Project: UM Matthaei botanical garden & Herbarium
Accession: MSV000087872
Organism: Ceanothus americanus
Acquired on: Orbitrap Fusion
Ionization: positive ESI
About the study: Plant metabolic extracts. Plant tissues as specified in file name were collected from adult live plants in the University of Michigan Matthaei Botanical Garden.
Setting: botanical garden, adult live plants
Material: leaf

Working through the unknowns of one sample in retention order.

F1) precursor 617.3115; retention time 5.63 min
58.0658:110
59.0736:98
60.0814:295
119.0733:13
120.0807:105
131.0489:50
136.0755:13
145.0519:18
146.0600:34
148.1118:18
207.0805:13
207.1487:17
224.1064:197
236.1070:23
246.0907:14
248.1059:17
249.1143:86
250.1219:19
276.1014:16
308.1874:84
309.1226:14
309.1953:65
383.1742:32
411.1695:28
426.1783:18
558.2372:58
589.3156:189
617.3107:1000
C38H41N4O4+; most likely C38H41N4O4 as [M]+. No structure assigned. Estimated probability 0.72.
Chance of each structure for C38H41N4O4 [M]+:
  C[N+](C)(C)C(Cc1ccccc1)C(=O)NC1C(O)=NC(Cc2ccccc2)C(O)=NC=Cc2ccc(cc2)OC1c1ccccc1 (in silico) (0.10)
  something else (0.90)
Peak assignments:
  m/z 58.0658 C3H8N+
  m/z 60.0814 C3H10N+
  m/z 120.0807 C8H10N+
  m/z 131.0489 C9H7O+
  m/z 136.0755 C8H10NO+
  m/z 145.0519 C7H5N4+
  m/z 146.0600 C9H8NO+
  m/z 148.1118 C10H14N+
  m/z 207.0805 C15H11O+
  m/z 207.1487 C12H19N2O+
  m/z 224.1064 C15H14NO+
  m/z 236.1070 C16H14NO+
  m/z 246.0907 C17H12NO+
  m/z 249.1143 C15H13N4+
  m/z 250.1219 C17H16NO+
  m/z 276.1014 C18H14NO2+
  m/z 308.1874 C17H26NO4+
  m/z 309.1226 C18H17N2O3+
  m/z 309.1953 C20H25N2O+
  m/z 383.1742 C25H23N2O2+
  m/z 411.1695 C26H23N2O3+
  m/z 558.2372 C35H32N3O4+ loss of C3H9N
  m/z 589.3156 C37H41N4O3+ loss of CO
  m/z 617.3107 precursor

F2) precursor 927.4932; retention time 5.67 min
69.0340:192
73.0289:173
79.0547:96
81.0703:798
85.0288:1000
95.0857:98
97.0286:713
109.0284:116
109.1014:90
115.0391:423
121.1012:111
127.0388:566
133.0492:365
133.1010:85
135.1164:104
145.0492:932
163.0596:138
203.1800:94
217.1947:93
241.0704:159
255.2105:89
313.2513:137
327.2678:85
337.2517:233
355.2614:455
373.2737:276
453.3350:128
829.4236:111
C47H75O18+; most likely C47H74O18 as [M+H]+. No structure assigned. Class: Prenol lipids. Estimated probability 0.84.
Peak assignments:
  m/z 69.0340 C4H5O+
  m/z 73.0289 C3H5O2+
  m/z 79.0547 C6H7+
  m/z 81.0703 C6H9+
  m/z 85.0288 C4H5O2+
  m/z 95.0857 C7H11+
  m/z 97.0286 C5H5O2+
  m/z 109.0284 C6H5O2+
  m/z 109.1014 C8H13+
  m/z 115.0391 C5H7O3+
  m/z 121.1012 C9H13+
  m/z 127.0388 C6H7O3+
  m/z 133.0492 C5H9O4+
  m/z 133.1010 C10H13+
  m/z 135.1164 C10H15+
  m/z 145.0492 C6H9O4+
  m/z 163.0596 C6H11O5+
  m/z 203.1800 C15H23+
  m/z 217.1947 C16H25+
  m/z 241.0704 C11H13O6+
  m/z 255.2105 C19H27+
  m/z 313.2513 C22H33O+
  m/z 327.2678 C23H35O+
  m/z 337.2517 C24H33O+
  m/z 373.2737 C24H37O3+
  m/z 453.3350 C30H45O3+
  m/z 829.4236 C41H65O17+ loss of C6H10O

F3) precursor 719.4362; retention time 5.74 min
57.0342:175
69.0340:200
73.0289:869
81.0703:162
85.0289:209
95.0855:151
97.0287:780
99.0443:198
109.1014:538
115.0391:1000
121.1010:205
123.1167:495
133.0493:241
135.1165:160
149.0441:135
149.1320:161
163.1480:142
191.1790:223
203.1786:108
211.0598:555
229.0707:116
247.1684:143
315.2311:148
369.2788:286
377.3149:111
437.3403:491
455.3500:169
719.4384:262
C40H63O11+; most likely C40H62O11 as [M+H]+. No structure assigned. Estimated probability 0.84.
Peak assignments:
  m/z 57.0342 C3H5O+
  m/z 69.0340 C4H5O+
  m/z 73.0289 C3H5O2+
  m/z 81.0703 C6H9+
  m/z 85.0289 C4H5O2+
  m/z 95.0855 C7H11+
  m/z 97.0287 C5H5O2+
  m/z 99.0443 C5H7O2+
  m/z 109.1014 C8H13+
  m/z 115.0391 C5H7O3+
  m/z 121.1010 C9H13+
  m/z 123.1167 C9H15+
  m/z 133.0493 C5H9O4+
  m/z 135.1165 C10H15+
  m/z 149.0441 C5H9O5+
  m/z 149.1320 C11H17+
  m/z 163.1480 C12H19+
  m/z 191.1790 C14H23+
  m/z 203.1786 C15H23+
  m/z 211.0598 C10H11O5+
  m/z 229.0707 C10H13O6+
  m/z 247.1684 C16H23O2+
  m/z 315.2311 C21H31O2+
  m/z 369.2788 C25H37O2+
  m/z 437.3403 C30H45O2+
  m/z 455.3500 C30H47O3+
  m/z 719.4384 precursor

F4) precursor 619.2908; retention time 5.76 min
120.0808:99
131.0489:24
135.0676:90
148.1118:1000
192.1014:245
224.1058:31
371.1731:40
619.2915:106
C37H39N4O5+; most likely C37H38N4O5 as [M+H]+. No structure assigned. Class: Carboxylic acids and derivatives. Estimated probability 0.78.
Chance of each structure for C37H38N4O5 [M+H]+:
  C[N+](C)([O-])C(Cc1ccccc1)C(=O)NC1C(O)=NC(Cc2ccccc2)C(O)=NC=Cc2ccc(cc2)OC1c1ccccc1 (in silico) (0.12)
  something else (0.88)
Peak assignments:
  m/z 120.0808 C8H10N+
  m/z 148.1118 C10H14N+
  m/z 192.1014 C11H14NO2+
  m/z 619.2915 precursor

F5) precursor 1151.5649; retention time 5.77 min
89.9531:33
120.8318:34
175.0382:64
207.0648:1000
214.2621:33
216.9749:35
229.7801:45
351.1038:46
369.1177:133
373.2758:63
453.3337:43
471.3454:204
C54H88NO25+; most likely C54H84O25 as [M+NH4]+. No structure assigned. What was isolated is the M+1 isotope of that ion. Estimated probability 0.84.

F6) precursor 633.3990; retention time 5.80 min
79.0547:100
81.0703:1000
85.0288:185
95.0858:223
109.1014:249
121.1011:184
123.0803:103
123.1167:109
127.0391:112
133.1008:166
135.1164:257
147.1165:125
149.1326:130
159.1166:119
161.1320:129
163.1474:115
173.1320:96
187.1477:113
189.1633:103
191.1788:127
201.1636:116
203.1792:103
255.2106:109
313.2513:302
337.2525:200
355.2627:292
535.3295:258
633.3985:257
C36H57O9+; most likely C36H56O9 as [M+H]+. No structure assigned. Estimated probability 0.72.
Peak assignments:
  m/z 79.0547 C6H7+
  m/z 81.0703 C6H9+
  m/z 85.0288 C4H5O2+
  m/z 95.0858 C7H11+
  m/z 109.1014 C8H13+
  m/z 121.1011 C9H13+
  m/z 123.0803 C8H11O+
  m/z 123.1167 C9H15+
  m/z 127.0391 C6H7O3+
  m/z 133.1008 C10H13+
  m/z 135.1164 C10H15+
  m/z 147.1165 C11H15+
  m/z 149.1326 C11H17+
  m/z 159.1166 C12H15+
  m/z 161.1320 C12H17+
  m/z 163.1474 C12H19+
  m/z 173.1320 C13H17+
  m/z 187.1477 C14H19+
  m/z 189.1633 C14H21+
  m/z 191.1788 C14H23+
  m/z 201.1636 C15H21+
  m/z 203.1792 C15H23+
  m/z 255.2106 C19H27+
  m/z 313.2513 C22H33O+
  m/z 337.2525 C24H33O+
  m/z 355.2627 C24H35O2+
  m/z 535.3295 C30H47O8+ loss of C6H10O
  m/z 633.3985 precursor

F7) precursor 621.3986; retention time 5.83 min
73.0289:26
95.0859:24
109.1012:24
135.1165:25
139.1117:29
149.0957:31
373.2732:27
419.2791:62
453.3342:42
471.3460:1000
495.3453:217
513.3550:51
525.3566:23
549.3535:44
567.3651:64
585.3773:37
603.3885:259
Tentative composition C35H57O9+. Estimated probability 0.80.
Chance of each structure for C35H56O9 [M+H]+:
  Cimigenol 3-O-xylopyranoside, CC1CC2OC3(OC2C(C)(C)O)C1C1(C)CCC24CC25CCC(OC2OCC(O)C(O)C2O)C(C)(C)C5CCC4C1(C)C3O (0.21)
  something else (0.79)
Peak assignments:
  m/z 419.2791 C25H39O5+
  m/z 471.3460 C30H47O4+ loss of C5H10O5
  m/z 495.3453 C32H47O4+ loss of C3H10O5
  m/z 603.3885 C35H55O8+ loss of H2O

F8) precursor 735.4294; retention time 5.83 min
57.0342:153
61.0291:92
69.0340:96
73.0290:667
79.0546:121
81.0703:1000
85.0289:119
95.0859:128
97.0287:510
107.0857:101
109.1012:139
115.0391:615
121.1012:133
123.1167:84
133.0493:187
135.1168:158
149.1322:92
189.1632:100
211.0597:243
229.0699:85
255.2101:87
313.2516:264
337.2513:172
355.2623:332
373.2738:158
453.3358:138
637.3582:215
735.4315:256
C40H63O12+; most likely C40H62O12 as [M+H]+. No structure assigned. Estimated probability 0.84.
Peak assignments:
  m/z 57.0342 C3H5O+
  m/z 61.0291 C2H5O2+
  m/z 69.0340 C4H5O+
  m/z 73.0290 C3H5O2+
  m/z 79.0546 C6H7+
  m/z 81.0703 C6H9+
  m/z 85.0289 C4H5O2+
  m/z 95.0859 C7H11+
  m/z 97.0287 C5H5O2+
  m/z 107.0857 C8H11+
  m/z 109.1012 C8H13+
  m/z 115.0391 C5H7O3+
  m/z 121.1012 C9H13+
  m/z 123.1167 C9H15+
  m/z 133.0493 C5H9O4+
  m/z 135.1168 C10H15+
  m/z 149.1322 C11H17+
  m/z 189.1632 C14H21+
  m/z 211.0597 C10H11O5+
  m/z 229.0699 C10H13O6+
  m/z 255.2101 C19H27+
  m/z 313.2516 C22H33O+
  m/z 337.2513 C24H33O+
  m/z 355.2623 C24H35O2+
  m/z 373.2738 C24H37O3+
  m/z 453.3358 C30H45O3+
  m/z 637.3582 C34H53O11+ loss of C6H10O
  m/z 735.4315 precursor

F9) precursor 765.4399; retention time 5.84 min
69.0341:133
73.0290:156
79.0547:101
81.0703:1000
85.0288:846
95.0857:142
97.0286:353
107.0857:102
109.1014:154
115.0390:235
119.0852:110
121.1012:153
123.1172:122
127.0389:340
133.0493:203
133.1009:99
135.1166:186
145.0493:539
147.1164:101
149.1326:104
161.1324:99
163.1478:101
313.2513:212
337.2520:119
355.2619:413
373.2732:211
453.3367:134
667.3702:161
C41H65O13+; most likely C41H64O13 as [M+H]+. No structure assigned. Estimated probability 0.84.
Peak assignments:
  m/z 69.0341 C4H5O+
  m/z 73.0290 C3H5O2+
  m/z 79.0547 C6H7+
  m/z 81.0703 C6H9+
  m/z 85.0288 C4H5O2+
  m/z 95.0857 C7H11+
  m/z 97.0286 C5H5O2+
  m/z 107.0857 C8H11+
  m/z 109.1014 C8H13+
  m/z 115.0390 C5H7O3+
  m/z 119.0852 C9H11+
  m/z 121.1012 C9H13+
  m/z 123.1172 C9H15+
  m/z 127.0389 C6H7O3+
  m/z 133.0493 C5H9O4+
  m/z 133.1009 C10H13+
  m/z 135.1166 C10H15+
  m/z 145.0493 C6H9O4+
  m/z 147.1164 C11H15+
  m/z 149.1326 C11H17+
  m/z 161.1324 C12H17+
  m/z 163.1478 C12H19+
  m/z 313.2513 C22H33O+
  m/z 337.2520 C24H33O+
  m/z 355.2619 C24H35O2+
  m/z 373.2732 C24H37O3+
  m/z 453.3367 C30H45O3+
  m/z 667.3702 C35H55O12+ loss of C6H10O

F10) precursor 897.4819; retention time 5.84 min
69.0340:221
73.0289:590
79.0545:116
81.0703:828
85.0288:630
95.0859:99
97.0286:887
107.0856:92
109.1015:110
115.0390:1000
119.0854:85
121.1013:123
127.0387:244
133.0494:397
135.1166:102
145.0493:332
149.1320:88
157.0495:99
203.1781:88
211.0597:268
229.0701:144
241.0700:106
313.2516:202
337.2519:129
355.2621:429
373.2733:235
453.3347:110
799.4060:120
C46H73O17+; most likely C46H72O17 as [M+H]+. No structure assigned. Estimated probability 0.80.
Peak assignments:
  m/z 69.0340 C4H5O+
  m/z 73.0289 C3H5O2+
  m/z 79.0545 C6H7+
  m/z 81.0703 C6H9+
  m/z 85.0288 C4H5O2+
  m/z 95.0859 C7H11+
  m/z 97.0286 C5H5O2+
  m/z 107.0856 C8H11+
  m/z 109.1015 C8H13+
  m/z 115.0390 C5H7O3+
  m/z 119.0854 C9H11+
  m/z 121.1013 C9H13+
  m/z 127.0387 C6H7O3+
  m/z 133.0494 C5H9O4+
  m/z 135.1166 C10H15+
  m/z 145.0493 C6H9O4+
  m/z 149.1320 C11H17+
  m/z 157.0495 C7H9O4+
  m/z 211.0597 C10H11O5+
  m/z 229.0701 C10H13O6+
  m/z 241.0700 C11H13O6+
  m/z 313.2516 C22H33O+
  m/z 337.2519 C24H33O+
  m/z 355.2621 C24H35O2+
  m/z 373.2733 C24H37O3+
  m/z 453.3347 C30H45O3+

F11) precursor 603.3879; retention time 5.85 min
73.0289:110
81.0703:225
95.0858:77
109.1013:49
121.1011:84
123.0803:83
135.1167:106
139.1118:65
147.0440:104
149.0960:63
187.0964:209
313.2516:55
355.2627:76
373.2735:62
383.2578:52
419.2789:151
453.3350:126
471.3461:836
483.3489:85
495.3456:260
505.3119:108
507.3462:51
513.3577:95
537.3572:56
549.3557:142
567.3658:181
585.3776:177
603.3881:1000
Tentative composition C35H55O8+. Estimated probability 0.82.
Peak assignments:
  m/z 73.0289 C3H5O2+
  m/z 81.0703 C6H9+
  m/z 95.0858 C7H11+
  m/z 109.1013 C8H13+
  m/z 121.1011 C9H13+
  m/z 123.0803 C8H11O+
  m/z 135.1167 C10H15+
  m/z 139.1118 C9H15O+
  m/z 147.0440 C9H7O2+
  m/z 149.0960 C10H13O+
  m/z 187.0964 C9H15O4+
  m/z 313.2516 C22H33O+
  m/z 355.2627 C24H35O2+
  m/z 373.2735 C24H37O3+
  m/z 383.2578 C25H35O3+
  m/z 419.2789 C25H39O5+ loss of C10H16O3
  m/z 453.3350 C30H45O3+ loss of C5H10O5
  m/z 471.3461 C30H47O4+ loss of C5H8O4
  m/z 483.3489 C31H47O4+ loss of C4H8O4
  m/z 495.3456 C32H47O4+ loss of C3H8O4
  m/z 507.3462 C33H47O4+ loss of C2H8O4
  m/z 513.3577 C32H49O5+ loss of C3H6O3
  m/z 537.3572 C34H49O5+ loss of CH6O3
  m/z 549.3557 C35H49O5+ loss of 3 H2O
  m/z 567.3658 C35H51O6+ loss of 2 H2O
  m/z 585.3776 C35H53O7+ loss of H2O
  m/z 603.3881 precursor

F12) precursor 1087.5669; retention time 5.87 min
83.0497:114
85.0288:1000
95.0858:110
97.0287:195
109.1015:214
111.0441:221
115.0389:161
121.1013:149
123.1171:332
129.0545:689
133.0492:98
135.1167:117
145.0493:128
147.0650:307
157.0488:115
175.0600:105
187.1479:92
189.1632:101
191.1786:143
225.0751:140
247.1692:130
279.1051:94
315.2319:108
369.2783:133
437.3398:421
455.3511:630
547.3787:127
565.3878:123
C54H87O22+; most likely C54H86O22 as [M+H]+. No structure assigned. Estimated probability 0.83.
Peak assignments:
  m/z 83.0497 C5H7O+
  m/z 85.0288 C4H5O2+
  m/z 95.0858 C7H11+
  m/z 97.0287 C5H5O2+
  m/z 109.1015 C8H13+
  m/z 111.0441 C6H7O2+
  m/z 115.0389 C5H7O3+
  m/z 121.1013 C9H13+
  m/z 123.1171 C9H15+
  m/z 129.0545 C6H9O3+
  m/z 133.0492 C5H9O4+
  m/z 135.1167 C10H15+
  m/z 145.0493 C6H9O4+
  m/z 147.0650 C6H11O4+
  m/z 157.0488 C7H9O4+
  m/z 175.0600 C7H11O5+
  m/z 187.1479 C14H19+
  m/z 189.1632 C14H21+
  m/z 191.1786 C14H23+
  m/z 225.0751 C11H13O5+
  m/z 247.1692 C16H23O2+
  m/z 315.2319 C21H31O2+
  m/z 369.2783 C25H37O2+
  m/z 437.3398 C30H45O2+
  m/z 455.3511 C30H47O3+

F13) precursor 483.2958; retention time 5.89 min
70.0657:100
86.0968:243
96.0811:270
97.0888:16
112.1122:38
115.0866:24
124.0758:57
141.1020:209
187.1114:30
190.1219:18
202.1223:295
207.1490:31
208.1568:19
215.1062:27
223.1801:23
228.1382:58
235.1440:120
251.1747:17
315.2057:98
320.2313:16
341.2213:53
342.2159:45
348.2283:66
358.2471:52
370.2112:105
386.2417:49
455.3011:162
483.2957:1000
C27H39N4O4+; most likely C27H38N4O4 as [M+H]+. No structure assigned. Estimated probability 0.83.
Peak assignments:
  m/z 70.0657 C4H8N+
  m/z 86.0968 C5H12N+
  m/z 96.0811 C6H10N+
  m/z 112.1122 C7H14N+
  m/z 115.0866 C5H11N2O+
  m/z 124.0758 C7H10NO+
  m/z 141.1020 C7H13N2O+
  m/z 187.1114 C13H15O+
  m/z 202.1223 C13H16NO+
  m/z 207.1490 C12H19N2O+
  m/z 215.1062 C14H15O2+
  m/z 223.1801 C13H23N2O+
  m/z 228.1382 C15H18NO+
  m/z 235.1440 C13H19N2O2+
  m/z 251.1747 C14H23N2O2+
  m/z 315.2057 C19H27N2O2+ loss of C8H12N2O2
  m/z 341.2213 C21H29N2O2+ loss of C6H10N2O2
  m/z 348.2283 C19H30N3O3+ loss of C8H9NO
  m/z 370.2112 C21H28N3O3+ loss of C6H11NO
  m/z 455.3011 C26H39N4O3+ loss of CO
  m/z 483.2957 precursor

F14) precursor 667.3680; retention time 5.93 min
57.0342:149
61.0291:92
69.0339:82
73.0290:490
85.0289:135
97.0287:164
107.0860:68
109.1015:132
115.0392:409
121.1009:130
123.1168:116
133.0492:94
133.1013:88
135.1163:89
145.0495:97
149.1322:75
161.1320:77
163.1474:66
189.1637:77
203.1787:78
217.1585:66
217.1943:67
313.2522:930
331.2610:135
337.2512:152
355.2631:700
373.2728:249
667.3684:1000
Tentative composition C35H55O12+. Estimated probability 0.81.
Peak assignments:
  m/z 57.0342 C3H5O+
  m/z 61.0291 C2H5O2+
  m/z 69.0339 C4H5O+
  m/z 73.0290 C3H5O2+
  m/z 85.0289 C4H5O2+
  m/z 97.0287 C5H5O2+
  m/z 107.0860 C8H11+
  m/z 109.1015 C8H13+
  m/z 115.0392 C5H7O3+
  m/z 121.1009 C9H13+
  m/z 123.1168 C9H15+
  m/z 133.0492 C5H9O4+
  m/z 133.1013 C10H13+
  m/z 135.1163 C10H15+
  m/z 145.0495 C6H9O4+
  m/z 149.1322 C11H17+
  m/z 161.1320 C12H17+
  m/z 163.1474 C12H19+
  m/z 189.1637 C14H21+
  m/z 203.1787 C15H23+
  m/z 217.1585 C15H21O+
  m/z 217.1943 C16H25+
  m/z 313.2522 C22H33O+
  m/z 337.2512 C24H33O+
  m/z 355.2631 C24H35O2+
  m/z 373.2728 C24H37O3+
  m/z 667.3684 precursor

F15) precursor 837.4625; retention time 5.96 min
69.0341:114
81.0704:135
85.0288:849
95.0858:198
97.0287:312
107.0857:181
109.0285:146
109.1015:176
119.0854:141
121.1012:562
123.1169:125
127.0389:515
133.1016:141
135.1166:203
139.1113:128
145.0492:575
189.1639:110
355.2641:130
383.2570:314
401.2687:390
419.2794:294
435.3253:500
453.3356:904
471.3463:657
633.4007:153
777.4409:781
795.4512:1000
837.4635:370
Tentative composition C44H69O15+. Estimated probability 0.58.
Peak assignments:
  m/z 69.0341 C4H5O+
  m/z 81.0704 C6H9+
  m/z 85.0288 C4H5O2+
  m/z 95.0858 C7H11+
  m/z 97.0287 C5H5O2+
  m/z 107.0857 C8H11+
  m/z 109.0285 C6H5O2+
  m/z 109.1015 C8H13+
  m/z 119.0854 C9H11+
  m/z 121.1012 C9H13+
  m/z 123.1169 C9H15+
  m/z 127.0389 C6H7O3+
  m/z 133.1016 C10H13+
  m/z 135.1166 C10H15+
  m/z 139.1113 C9H15O+
  m/z 145.0492 C6H9O4+
  m/z 189.1639 C14H21+
  m/z 355.2641 C24H35O2+
  m/z 383.2570 C25H35O3+
  m/z 401.2687 C25H37O4+
  m/z 419.2794 C25H39O5+
  m/z 435.3253 C30H43O2+
  m/z 453.3356 C30H45O3+
  m/z 471.3463 C30H47O4+
  m/z 633.4007 C36H57O9+
  m/z 777.4409 C42H65O13+ loss of C2H4O2
  m/z 795.4512 C42H67O14+ loss of C2H2O
  m/z 837.4635 precursor
